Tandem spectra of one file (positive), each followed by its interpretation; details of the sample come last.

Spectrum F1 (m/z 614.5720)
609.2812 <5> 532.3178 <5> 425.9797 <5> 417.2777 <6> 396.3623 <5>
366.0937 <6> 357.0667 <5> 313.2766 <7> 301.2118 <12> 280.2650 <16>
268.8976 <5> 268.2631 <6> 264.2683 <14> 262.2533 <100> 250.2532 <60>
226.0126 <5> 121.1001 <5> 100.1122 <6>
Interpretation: Likely the lipid Cer 37:0;O4 (C37H75NO5, [M+H]+). A better scan would help confirm this. Eluted at 59.8 min.
Fragment ions: m/z 100.1122 C6H14N+; m/z 250.2532 C17H32N+; m/z 262.2533 C18H32N+; m/z 264.2683 C18H34N+; m/z 268.2631 C17H34NO+; m/z 280.2650 C18H34NO+

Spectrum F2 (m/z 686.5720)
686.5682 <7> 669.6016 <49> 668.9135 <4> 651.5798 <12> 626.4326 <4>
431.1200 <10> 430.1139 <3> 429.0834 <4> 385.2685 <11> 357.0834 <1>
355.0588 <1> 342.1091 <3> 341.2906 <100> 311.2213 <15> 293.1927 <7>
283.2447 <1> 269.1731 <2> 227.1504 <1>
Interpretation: Best ion formula, uncertain: C43H76NO5+. A better scan would help confirm this. Eluted at 59.9 min.

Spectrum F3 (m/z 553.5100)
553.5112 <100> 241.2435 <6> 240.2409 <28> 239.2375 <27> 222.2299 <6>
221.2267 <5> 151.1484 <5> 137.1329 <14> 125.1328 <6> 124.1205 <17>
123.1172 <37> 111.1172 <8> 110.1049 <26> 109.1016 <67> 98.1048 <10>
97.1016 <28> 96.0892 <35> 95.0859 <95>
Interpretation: Small ions: 151.1484 C11H19+, 137.1329 C10H17+, 125.1328 C9H17+, 123.1172 C9H15+, 111.1172 C8H15+, 109.1016 C8H13+, 97.1016 C7H13+, 95.0859 C7H11+. Eluted at 59.9 min.

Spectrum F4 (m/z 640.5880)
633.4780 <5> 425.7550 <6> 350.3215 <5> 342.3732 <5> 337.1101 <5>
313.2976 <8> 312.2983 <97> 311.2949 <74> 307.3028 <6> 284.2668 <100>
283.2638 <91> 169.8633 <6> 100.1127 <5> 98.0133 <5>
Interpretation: Ion formula C39H78NO5+; adduct and structure open. Eluted at 60.1 min.

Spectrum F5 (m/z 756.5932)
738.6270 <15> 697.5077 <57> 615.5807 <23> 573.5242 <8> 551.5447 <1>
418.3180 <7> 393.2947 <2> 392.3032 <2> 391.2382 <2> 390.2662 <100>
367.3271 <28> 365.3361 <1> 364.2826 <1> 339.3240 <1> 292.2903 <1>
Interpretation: Ion formula C43H83NO7P+; adduct and structure open. A better scan would help confirm this. Eluted at 60.2 min.

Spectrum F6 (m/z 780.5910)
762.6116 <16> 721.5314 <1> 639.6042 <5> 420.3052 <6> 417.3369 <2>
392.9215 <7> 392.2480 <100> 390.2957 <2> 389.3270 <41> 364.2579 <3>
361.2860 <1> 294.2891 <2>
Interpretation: Ion formula C45H83NO7P+; adduct and structure open. A better scan would help confirm this. Eluted at 60.3 min.
Fragment ions: m/z 392.2480 C23H37O3P+•

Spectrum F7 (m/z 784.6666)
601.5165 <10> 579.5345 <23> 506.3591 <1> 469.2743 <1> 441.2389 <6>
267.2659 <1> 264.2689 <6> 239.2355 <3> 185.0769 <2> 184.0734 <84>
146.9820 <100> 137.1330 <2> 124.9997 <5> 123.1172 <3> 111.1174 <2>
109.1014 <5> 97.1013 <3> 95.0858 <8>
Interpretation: Small ions: 109.1014 C8H13+, 95.0858 C7H11+. Eluted at 60.3 min.

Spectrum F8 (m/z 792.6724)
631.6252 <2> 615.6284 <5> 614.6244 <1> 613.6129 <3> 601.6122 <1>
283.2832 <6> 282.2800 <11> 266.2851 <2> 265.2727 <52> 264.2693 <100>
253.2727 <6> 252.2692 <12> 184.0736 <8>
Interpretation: A weak lead: HexCer 42:2;O2, C48H91NO8, [M+H-H2O]+. Eluted at 60.3 min.
Fragment ions: m/z 252.2692 C17H34N+; m/z 264.2693 C18H34N+; m/z 282.2800 C18H36NO+

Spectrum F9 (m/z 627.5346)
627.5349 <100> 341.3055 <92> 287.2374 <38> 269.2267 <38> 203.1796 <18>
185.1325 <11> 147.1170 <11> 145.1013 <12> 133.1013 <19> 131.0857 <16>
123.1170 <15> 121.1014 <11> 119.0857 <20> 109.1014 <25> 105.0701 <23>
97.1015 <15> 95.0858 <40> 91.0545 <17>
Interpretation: Best ion formula, uncertain: C41H71O4+. Eluted at 60.6 min.
Fragment ions: m/z 91.0545 C7H7+; m/z 95.0858 C7H11+; m/z 97.1015 C7H13+; m/z 105.0701 C8H9+; m/z 109.1014 C8H13+; m/z 119.0857 C9H11+; m/z 121.1014 C9H13+; m/z 123.1170 C9H15+; m/z 131.0857 C10H11+; m/z 133.1013 C10H13+; m/z 145.1013 C11H13+; m/z 147.1170 C11H15+; m/z 185.1325 C14H17+; m/z 203.1796 C15H23+; m/z 269.2267 C20H29+; m/z 287.2374 C20H31O+; m/z 341.3055 C21H41O3+; m/z 627.5349 C41H71O4+ (precursor)

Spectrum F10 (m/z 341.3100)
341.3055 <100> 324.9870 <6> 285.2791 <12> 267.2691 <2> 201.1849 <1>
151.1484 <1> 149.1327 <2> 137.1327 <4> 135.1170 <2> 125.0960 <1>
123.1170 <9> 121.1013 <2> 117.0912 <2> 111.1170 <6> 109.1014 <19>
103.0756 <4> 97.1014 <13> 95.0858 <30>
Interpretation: Small ions: 137.1327 C10H17+, 135.1170 C10H15+, 123.1170 C9H15+, 121.1013 C9H13+, 117.0912 C6H13O2+, 111.1170 C8H15+, 109.1014 C8H13+, 103.0756 C5H11O2+, 97.1014 C7H13+, 95.0858 C7H11+. Eluted at 60.6 min.

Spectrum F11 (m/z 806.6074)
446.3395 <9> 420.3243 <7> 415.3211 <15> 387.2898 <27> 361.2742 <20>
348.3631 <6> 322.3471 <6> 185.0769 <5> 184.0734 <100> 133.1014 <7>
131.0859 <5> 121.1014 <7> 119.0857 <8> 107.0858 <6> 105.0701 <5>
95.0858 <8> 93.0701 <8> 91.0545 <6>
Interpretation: Best ion formula, uncertain: C47H85NO7P+. Eluted at 60.7 min.
Fragment ions: m/z 91.0545 C7H7+; m/z 93.0701 C7H9+; m/z 95.0858 C7H11+; m/z 105.0701 C8H9+; m/z 107.0858 C8H11+; m/z 119.0857 C9H11+; m/z 121.1014 C9H13+; m/z 131.0859 C10H11+; m/z 133.1014 C10H13+; m/z 184.0734 C5H15NO4P+; m/z 322.3471 C22H44N+; m/z 348.3631 C24H46N+; m/z 361.2742 C23H37O3+; m/z 387.2898 C25H39O3+; m/z 415.3211 C27H43O3+; m/z 420.3243 C22H47NO4P+; m/z 446.3395 C24H49NO4P+

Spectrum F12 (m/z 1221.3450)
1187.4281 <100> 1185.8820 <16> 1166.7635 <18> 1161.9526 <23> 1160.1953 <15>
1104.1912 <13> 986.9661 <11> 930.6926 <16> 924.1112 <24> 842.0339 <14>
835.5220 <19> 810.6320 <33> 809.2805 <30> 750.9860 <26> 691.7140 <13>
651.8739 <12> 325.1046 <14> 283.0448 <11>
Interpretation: Best ion formula, uncertain: C62H61O26+. Much of the strong signal is not assigned to this ion. Eluted at 60.8 min.

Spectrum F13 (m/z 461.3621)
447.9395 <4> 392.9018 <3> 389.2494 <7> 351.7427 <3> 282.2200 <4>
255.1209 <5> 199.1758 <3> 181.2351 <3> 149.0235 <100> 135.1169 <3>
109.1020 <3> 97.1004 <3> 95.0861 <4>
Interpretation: Likely formula C29H48O4 ([M+H]+, ion C29H49O4+). Eluted at 61.1 min.
Candidates for C29H48O4 [M+H]+, with the chance of each: 1-O-decyl 2-O-undecyl benzene-1,2-dicarboxylate, CCCCCCCCCCCOC(=O)c1ccccc1C(=O)OCCCCCCCCCC (0.19); 2-henicosoxycarbonylbenzoic acid, CCCCCCCCCCCCCCCCCCCCCOC(=O)c1ccccc1C(=O)O (0.07); 1-O-decyl 2-O-(9-methyldecyl) benzene-1,2-dicarboxylate, CCCCCCCCCCOC(=O)c1ccccc1C(=O)OCCCCCCCCC(C)C (0.03); not listed (0.71)
Fragment ions: m/z 149.0235 C8H5O3+

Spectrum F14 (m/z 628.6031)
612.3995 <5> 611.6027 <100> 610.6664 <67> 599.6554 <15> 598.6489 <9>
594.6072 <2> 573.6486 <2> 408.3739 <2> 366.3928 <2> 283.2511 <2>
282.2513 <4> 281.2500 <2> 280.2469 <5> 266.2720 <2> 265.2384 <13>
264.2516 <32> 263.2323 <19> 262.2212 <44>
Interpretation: Ion formula C42H78NO2+; adduct and structure open. A better scan would help confirm this. Much of the strong signal is not assigned to this ion. Eluted at 61.1 min.

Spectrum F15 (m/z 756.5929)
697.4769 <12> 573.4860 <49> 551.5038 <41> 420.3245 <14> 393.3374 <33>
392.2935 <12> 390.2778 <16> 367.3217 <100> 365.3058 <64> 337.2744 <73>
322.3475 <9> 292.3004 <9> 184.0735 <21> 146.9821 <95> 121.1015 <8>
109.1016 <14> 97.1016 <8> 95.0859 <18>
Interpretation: Best ion formula, uncertain: C43H83NO7P+. Eluted at 61.2 min.
Fragment ions: m/z 95.0859 C7H11+; m/z 97.1016 C7H13+; m/z 109.1016 C8H13+; m/z 121.1015 C9H13+; m/z 184.0735 C5H15NO4P+; m/z 292.3004 C20H38N+; m/z 322.3475 C22H44N+; m/z 337.2744 C21H37O3+; m/z 365.3058 C23H41O3+; m/z 367.3217 C23H43O3+; m/z 390.2778 C20H41NO4P+; m/z 392.2935 C20H43NO4P+; m/z 393.3374 C25H45O3+; m/z 420.3245 C22H47NO4P+; m/z 551.5038 C35H67O4+

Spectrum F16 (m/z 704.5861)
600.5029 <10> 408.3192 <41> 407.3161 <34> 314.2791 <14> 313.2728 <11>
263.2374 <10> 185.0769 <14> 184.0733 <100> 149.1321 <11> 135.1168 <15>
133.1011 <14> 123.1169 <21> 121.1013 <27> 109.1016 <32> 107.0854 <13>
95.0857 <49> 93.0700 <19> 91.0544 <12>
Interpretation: Small ions: 149.1321 C11H17+, 135.1168 C10H15+, 133.1011 C10H13+, 123.1169 C9H15+, 121.1013 C9H13+, 109.1016 C8H13+, 107.0854 C8H11+, 95.0857 C7H11+, 93.0700 C7H9+, 91.0544 C7H7+. Eluted at 61.3 min.

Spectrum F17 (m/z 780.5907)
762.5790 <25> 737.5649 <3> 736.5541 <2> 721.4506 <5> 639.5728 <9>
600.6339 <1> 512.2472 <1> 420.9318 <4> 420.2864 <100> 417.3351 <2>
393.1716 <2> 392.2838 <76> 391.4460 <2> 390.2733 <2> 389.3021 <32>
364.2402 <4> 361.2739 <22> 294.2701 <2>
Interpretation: Likely formula C45H82NO7P ([M+H]+, ion C45H83NO7P+). Eluted at 61.3 min.
Fragment ions: m/z 361.2739 C23H37O3+; m/z 420.2864 C21H43NO5P+; m/z 639.5728 C43H75O3+ (C2H8NO4P lost); m/z 762.5790 C45H81NO6P+ (H2O lost)

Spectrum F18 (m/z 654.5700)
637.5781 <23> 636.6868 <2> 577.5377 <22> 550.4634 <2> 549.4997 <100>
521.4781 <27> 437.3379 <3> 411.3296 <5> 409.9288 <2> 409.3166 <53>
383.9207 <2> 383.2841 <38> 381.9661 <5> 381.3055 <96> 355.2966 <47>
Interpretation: Ion formula C39H76NO6+; adduct and structure open. A better scan would help confirm this. Eluted at 62.0 min.

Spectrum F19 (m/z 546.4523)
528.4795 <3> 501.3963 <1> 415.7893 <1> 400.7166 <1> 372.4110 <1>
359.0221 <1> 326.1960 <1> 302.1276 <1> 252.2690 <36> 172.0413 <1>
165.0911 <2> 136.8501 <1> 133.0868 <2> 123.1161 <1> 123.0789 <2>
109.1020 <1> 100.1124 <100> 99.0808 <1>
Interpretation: Best ion formula, uncertain: C34H60NO4+. Eluted at 62.1 min.
Fragment ions: m/z 100.1124 C6H14N+; m/z 252.2690 C17H34N+

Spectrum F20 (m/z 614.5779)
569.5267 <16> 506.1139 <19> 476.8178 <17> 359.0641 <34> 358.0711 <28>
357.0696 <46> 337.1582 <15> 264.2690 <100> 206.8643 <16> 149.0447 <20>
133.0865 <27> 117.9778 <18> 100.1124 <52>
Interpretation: Small ions: 133.0865 C6H13O3+, 100.1124 C6H14N+. Eluted at 62.5 min.

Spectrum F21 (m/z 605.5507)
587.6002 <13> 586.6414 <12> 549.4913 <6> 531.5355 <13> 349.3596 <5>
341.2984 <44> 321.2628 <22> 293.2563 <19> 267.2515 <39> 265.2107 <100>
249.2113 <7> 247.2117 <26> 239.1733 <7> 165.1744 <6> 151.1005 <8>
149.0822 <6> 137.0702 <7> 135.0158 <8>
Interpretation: Best ion formula, uncertain: C39H73O4+. Eluted at 62.7 min.

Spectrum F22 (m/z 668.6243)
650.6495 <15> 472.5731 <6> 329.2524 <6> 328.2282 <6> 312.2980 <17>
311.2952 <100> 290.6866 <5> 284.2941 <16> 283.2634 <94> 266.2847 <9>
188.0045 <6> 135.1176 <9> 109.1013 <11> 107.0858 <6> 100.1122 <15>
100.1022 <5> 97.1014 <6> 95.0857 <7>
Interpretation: Small ions: 135.1176 C10H15+, 109.1013 C8H13+, 107.0858 C8H11+, 100.1122 C6H14N+, 97.1014 C7H13+, 95.0857 C7H11+. Eluted at 62.7 min.

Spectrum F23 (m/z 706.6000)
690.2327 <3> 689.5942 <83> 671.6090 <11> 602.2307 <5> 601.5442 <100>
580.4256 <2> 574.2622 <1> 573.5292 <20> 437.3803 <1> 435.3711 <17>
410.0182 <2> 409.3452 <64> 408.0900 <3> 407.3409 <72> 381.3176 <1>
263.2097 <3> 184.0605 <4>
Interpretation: Ion formula C43H80NO6+; adduct and structure open. A better scan would help confirm this. Eluted at 62.8 min.
Fragment ions: m/z 184.0605 C8H10NO4+; m/z 407.3409 C25H45NO3+•; m/z 435.3711 C27H49NO3+•; m/z 573.5292 C41H67N+•; m/z 601.5442 C39H71NO3+•; m/z 689.5942 C43H79NO5+•

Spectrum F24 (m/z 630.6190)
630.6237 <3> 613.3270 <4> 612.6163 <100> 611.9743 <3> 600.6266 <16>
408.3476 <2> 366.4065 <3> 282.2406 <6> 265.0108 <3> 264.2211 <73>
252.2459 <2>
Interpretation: Best ion formula, uncertain: C42H80NO2+. A better scan would help confirm this. Eluted at 62.9 min.

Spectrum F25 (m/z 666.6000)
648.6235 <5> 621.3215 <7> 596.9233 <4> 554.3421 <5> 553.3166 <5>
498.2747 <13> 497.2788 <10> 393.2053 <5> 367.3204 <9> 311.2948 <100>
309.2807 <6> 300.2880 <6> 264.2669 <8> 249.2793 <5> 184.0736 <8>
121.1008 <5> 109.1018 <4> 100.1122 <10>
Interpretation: Best ion formula, uncertain: C41H80NO5+. Eluted at 63.0 min.
Fragment ions: m/z 109.1018 C8H13+; m/z 121.1008 C9H13+; m/z 309.2807 C20H37O2+; m/z 311.2948 C20H39O2+; m/z 367.3204 C23H43O3+

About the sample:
Sample origin: Mus musculus
Instrument: LTQ Orbitrap Velos
Preparation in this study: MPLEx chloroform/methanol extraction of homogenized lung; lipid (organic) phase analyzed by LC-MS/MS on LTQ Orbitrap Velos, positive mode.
Material: lung
Method: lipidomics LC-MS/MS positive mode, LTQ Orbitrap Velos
Time: 1 days
Dataset: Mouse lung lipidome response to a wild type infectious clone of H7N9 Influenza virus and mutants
Tags: omics, lipidomics, H7N9
